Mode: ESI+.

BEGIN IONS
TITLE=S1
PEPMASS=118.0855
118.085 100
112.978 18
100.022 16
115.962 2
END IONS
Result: Best ion formula, uncertain: C5H12NO2+. Eluted at 407 s.

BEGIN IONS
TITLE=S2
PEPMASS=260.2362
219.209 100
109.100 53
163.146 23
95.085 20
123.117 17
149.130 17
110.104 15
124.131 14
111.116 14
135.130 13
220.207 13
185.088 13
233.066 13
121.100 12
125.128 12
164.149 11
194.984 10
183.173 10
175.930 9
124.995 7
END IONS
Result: Best ion formula, uncertain: C18H30N+. This ion alone may not settle the call. Confidence 0.78. Eluted at 408 s.
Fragment ions: m/z 95.085 C7H11+; m/z 109.100 C8H13+; m/z 111.116 C8H15+; m/z 121.100 C9H13+; m/z 123.117 C9H15+; m/z 219.209 C16H27+ (loss of C2H3N); m/z 220.207 C15H26N+ (loss of C3H4)

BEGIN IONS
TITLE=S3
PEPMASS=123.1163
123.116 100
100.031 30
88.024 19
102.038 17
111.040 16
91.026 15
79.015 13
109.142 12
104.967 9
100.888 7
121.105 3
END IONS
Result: Best ion formula, uncertain: C9H15+. Possibly formed in the source. Some main peaks are unassigned, so the spectrum may be mixed. Eluted at 408 s.

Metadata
Study organism: Homo sapiens
Acquired on: maXis
Preparation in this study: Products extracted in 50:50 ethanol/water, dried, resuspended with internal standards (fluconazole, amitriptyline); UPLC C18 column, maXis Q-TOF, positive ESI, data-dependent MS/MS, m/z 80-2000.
Sample metadata: material: personal beauty product; method: UPLC-Q-TOF maXis positive mode
Study: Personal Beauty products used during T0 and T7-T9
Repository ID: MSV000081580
